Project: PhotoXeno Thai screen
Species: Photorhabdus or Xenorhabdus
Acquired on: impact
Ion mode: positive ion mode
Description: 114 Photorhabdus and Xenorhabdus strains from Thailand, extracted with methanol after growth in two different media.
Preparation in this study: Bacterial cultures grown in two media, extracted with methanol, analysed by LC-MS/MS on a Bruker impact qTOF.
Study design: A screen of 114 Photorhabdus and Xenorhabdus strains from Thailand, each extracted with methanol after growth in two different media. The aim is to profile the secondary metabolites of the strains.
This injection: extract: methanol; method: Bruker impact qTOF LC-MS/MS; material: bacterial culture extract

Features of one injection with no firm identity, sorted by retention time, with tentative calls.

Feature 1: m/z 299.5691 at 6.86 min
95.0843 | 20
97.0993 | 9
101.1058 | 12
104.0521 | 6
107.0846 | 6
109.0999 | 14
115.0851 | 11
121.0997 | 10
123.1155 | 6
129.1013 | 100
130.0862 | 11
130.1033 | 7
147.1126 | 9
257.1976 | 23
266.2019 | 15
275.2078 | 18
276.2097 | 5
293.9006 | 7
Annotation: Small ions: 97.0993 C7H13+. No confident formula. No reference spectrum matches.

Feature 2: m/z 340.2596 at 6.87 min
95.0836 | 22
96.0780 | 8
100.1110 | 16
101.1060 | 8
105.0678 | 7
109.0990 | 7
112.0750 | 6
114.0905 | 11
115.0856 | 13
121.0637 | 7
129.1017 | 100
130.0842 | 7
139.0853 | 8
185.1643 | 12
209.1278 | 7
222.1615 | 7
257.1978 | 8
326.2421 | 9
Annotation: Small ions: 115.0856 C5H11N2O+, 101.1060 C5H13N2+, 100.1110 C6H14N+. No confident formula. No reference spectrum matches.

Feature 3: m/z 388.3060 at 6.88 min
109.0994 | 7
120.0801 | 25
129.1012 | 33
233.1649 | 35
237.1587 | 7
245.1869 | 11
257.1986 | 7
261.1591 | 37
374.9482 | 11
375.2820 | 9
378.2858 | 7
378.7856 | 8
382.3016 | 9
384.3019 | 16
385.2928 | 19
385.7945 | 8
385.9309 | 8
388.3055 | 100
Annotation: No confident formula. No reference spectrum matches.

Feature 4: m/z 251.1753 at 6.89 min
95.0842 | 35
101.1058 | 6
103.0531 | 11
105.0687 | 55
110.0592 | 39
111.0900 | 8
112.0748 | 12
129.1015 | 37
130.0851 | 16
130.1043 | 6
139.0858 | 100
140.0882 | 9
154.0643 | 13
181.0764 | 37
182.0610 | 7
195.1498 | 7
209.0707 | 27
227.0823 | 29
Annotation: Small ions: 101.1058 C5H13N2+. Ranked ion formulas (unconfirmed): C14H23N2O2+, score 0.08. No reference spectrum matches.

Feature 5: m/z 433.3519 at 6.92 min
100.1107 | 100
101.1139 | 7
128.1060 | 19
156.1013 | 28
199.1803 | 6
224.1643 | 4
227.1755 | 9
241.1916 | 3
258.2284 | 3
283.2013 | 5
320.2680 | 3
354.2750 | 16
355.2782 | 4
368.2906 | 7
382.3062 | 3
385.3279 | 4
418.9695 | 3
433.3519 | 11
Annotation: Small ions: 100.1107 C6H14N+. Ranked ion formulas (unconfirmed): C25H45N4O2+, score 0.18. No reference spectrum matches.

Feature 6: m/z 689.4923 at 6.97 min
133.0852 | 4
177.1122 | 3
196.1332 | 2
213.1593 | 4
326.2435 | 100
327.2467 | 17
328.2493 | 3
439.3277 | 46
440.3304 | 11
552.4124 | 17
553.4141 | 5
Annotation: Likely formula C37H64N6O6 ([M+H]+, ion C37H65N6O6+). (p = 0.70).
Candidates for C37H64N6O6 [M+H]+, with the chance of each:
- CNC(C(=O)NC(C(=O)N(C)C(C(=O)N(C)C(C(=O)N(C)C(C(=O)NCCc1ccc(O)cc1)C(C)C)C(C)C)C(C)C)C(C)C)C(C)C, p=8%
- CNC(C(=O)NC(C(=O)N(C)C(C(=O)N(C)C(C(=O)N(C)C(C(=O)NCC(O)c1ccccc1)C(C)C)C(C)C)C(C)C)C(C)C)C(C)C, p=7%
- CNC(C(=O)NC(C(=O)N(C)C(C(=O)N(C)C(C(=O)N(C)C(C(=O)NCCc1ccccc1O)C(C)C)C(C)C)C(C)C)C(C)C)C(C)C (in silico), p=5%
- CNC(C(=O)NC(C(=O)N(C)C(C(=O)N(C)C(C(=O)N(C)C(C(=O)NCCc1cccc(O)c1)C(C)C)C(C)C)C(C)C)C(C)C)C(C)C (in silico), p=3%
- something else, p=77%

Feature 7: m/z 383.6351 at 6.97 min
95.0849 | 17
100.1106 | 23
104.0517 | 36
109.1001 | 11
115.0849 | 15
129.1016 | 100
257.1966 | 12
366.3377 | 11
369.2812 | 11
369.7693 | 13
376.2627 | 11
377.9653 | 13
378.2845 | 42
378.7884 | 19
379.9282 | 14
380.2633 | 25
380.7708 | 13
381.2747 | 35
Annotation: Small ions: 115.0849 C5H11N2O+, 100.1106 C6H14N+. No confident formula. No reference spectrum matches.

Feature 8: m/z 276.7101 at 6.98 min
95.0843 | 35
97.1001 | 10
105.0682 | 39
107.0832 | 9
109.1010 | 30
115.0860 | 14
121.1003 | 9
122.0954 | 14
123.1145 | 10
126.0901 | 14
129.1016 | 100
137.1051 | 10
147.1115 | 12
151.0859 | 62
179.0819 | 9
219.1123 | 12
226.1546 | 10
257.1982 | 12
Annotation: No confident formula. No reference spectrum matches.

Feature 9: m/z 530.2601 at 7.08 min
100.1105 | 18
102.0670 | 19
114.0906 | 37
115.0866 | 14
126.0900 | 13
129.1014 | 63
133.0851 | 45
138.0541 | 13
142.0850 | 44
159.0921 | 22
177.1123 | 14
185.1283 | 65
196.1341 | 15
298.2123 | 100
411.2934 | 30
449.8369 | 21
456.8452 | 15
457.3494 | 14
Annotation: Small ions: 115.0866 C5H11N2O+, 100.1105 C6H14N+. No confident formula. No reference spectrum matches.

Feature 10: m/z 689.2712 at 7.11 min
116.0696 | 19 C5H10NO2+
130.0642 | 18 C9H8N+
138.0544 | 21 C7H8NO2+
159.0916 | 100 C10H11N2+
253.1181 | 37
257.1286 | 14
285.1236 | 34
296.1393 | 37
302.1497 | 34
324.1344 | 65
325.1379 | 14
388.1319 | 16
439.1971 | 18
482.2183 | 13
510.2130 | 22
597.2812 | 15
625.2761 | 24
689.2736 | 27 precursor
Annotation: Best ion formula, uncertain: C35H41N6O7S+. (p = 0.59)

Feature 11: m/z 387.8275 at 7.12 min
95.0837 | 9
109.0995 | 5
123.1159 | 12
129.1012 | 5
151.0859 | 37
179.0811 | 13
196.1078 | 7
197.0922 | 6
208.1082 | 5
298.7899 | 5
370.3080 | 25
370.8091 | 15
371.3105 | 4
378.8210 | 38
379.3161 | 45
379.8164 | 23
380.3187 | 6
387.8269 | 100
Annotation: No confident formula. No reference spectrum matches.

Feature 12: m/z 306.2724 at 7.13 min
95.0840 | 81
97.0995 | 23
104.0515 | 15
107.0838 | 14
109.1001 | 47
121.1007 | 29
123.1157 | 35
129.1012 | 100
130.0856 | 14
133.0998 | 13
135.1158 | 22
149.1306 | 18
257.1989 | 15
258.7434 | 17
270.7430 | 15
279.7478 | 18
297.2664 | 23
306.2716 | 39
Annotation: Small ions: 97.0995 C7H13+. No confident formula. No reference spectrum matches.

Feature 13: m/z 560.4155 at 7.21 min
114.0902 | 4
142.0856 | 5 C7H12NO2+
185.1646 | 19 C10H21N2O+
186.1679 | 2
196.1330 | 11 C11H18NO2+
213.1595 | 30 C11H21N2O2+
214.1628 | 4
235.1802 | 2
326.2436 | 100
327.2466 | 19
328.2493 | 2
439.3273 | 25
440.3303 | 6
Annotation: [M+H]+ of C31H53N5O4; a weak lead is CNC(C(=O)NC(C(=O)N(C)C(C(=O)N(C)C(C(=O)NCCc1ccccc1)C(C)C)C(C)C)C(C)C)C(C)C or something close to it. Likely class: Carboxylic acids and derivatives. (p = 0.55).
Candidates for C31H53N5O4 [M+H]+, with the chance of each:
- CNC(C(=O)NC(C(=O)N(C)C(C(=O)N(C)C(C(=O)NCCc1ccccc1)C(C)C)C(C)C)C(C)C)C(C)C, p=55%
- CC(C)C(N)C(=O)N(C)C(C(=O)N(C)C(C(=O)N(C)C(C(=O)NCCc1ccccc1)C(C)C)C(C)C)C(C)C (in silico), p=4%
- something else, p=41%

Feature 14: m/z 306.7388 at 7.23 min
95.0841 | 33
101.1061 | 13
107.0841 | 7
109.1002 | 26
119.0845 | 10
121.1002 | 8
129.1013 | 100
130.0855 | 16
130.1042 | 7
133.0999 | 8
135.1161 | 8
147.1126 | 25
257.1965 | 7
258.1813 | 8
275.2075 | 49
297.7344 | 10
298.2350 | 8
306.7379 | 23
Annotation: Small ions: 101.1061 C5H13N2+. No confident formula. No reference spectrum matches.

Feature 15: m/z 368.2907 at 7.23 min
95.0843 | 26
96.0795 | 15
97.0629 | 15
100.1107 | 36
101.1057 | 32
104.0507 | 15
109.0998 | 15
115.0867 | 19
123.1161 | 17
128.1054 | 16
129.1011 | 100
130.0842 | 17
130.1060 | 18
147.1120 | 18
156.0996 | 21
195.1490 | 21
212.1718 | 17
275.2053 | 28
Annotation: Small ions: 115.0867 C5H11N2O+, 101.1057 C5H13N2+, 100.1107 C6H14N+. No confident formula. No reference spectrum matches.
